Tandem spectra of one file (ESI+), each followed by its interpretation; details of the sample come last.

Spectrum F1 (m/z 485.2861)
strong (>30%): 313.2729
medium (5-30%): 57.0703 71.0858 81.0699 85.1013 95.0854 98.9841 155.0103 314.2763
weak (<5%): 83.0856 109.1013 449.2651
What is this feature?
Tentatively the lipid LPG 16:0 (C22H45O9P, [M+H]+). Confidence 0.69. Retention time: 6.4 min.

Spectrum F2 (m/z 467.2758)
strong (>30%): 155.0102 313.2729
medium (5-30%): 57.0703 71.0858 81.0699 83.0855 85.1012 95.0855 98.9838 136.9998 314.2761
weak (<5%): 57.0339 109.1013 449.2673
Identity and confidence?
Tentative composition C22H44O8P+. Likely class: Glycerophospholipids. Confidence 0.68. Retention time: 6.3 min.

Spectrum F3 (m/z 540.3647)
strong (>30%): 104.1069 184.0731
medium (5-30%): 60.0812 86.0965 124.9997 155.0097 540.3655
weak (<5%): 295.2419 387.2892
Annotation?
Likely formula C26H54NO8P ([M+H]+, ion C26H55NO8P+). Likely class: Glycerophospholipids. Confidence 0.94. Retention time: 6.3 min.

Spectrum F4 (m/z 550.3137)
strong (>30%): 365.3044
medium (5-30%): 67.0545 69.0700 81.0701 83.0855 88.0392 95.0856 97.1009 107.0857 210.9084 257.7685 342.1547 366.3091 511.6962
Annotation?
The ion is C26H49NO9P+. Likely class: Glycerophospholipids. This scan alone may not settle the call. Confidence 0.93. Retention time: 6.4 min.

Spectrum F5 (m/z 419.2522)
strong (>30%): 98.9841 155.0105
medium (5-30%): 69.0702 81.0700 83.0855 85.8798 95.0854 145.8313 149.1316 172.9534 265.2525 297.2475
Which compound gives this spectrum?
Small ions: 95.0854 C7H11+, 81.0700 C6H9+, 69.0702 C5H9+. Formula candidates: C19H41NaO6P+ (score 0.71, explains 71%). If right, neutral C19H41O6P, [M+Na]+. Retention time: 6.3 min.

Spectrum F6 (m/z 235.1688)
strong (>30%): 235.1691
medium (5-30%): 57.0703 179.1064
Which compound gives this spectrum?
Losses from the precursor: C4H8 to 179.1064. Tentatively 3,5-Ditert-butyl-4-hydroxybenzaldehyde, CC(C)(C)c1cc(C=O)cc(C(C)(C)C)c1O (C15H22O2, [M+H]+). Confidence 0.69. Retention time: 6.3 min.
Possible structures for C15H22O2 [M+H]+ (probability): 3,5-Ditert-butyl-4-hydroxybenzaldehyde, CC(C)(C)c1cc(C=O)cc(C(C)(C)C)c1O 0.69; 3,5-Di-tert-butylsalicylaldehyde, CC(C)(C)c1cc(C=O)c(O)c(C(C)(C)C)c1 0.19; 3,5-Di-tert-butylbenzoic acid, CC(C)(C)c1cc(C(=O)O)cc(C(C)(C)C)c1 0.03; none of these 0.09

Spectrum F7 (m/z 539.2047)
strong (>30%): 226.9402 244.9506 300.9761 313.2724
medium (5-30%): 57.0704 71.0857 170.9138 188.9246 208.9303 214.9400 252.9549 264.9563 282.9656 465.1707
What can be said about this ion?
Small ions: 71.0857 C5H11+, 57.0704 C4H9+. Retention time: 6.4 min.

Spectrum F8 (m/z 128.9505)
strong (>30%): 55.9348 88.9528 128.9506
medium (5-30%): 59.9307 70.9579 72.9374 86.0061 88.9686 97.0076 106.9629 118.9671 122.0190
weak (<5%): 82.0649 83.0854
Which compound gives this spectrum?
Likely inorganic or metal-containing ion. Confidence 0.80. Retention time: 6.3 min.

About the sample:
Organism or sample type: Mus musculus
MS platform: Q Exactive
Preparation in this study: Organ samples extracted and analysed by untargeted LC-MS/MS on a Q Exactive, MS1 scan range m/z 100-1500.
Material: lung
Sex: female
Study: ABX 3D Mouse Plates 22-28
Tags: 3DMouse
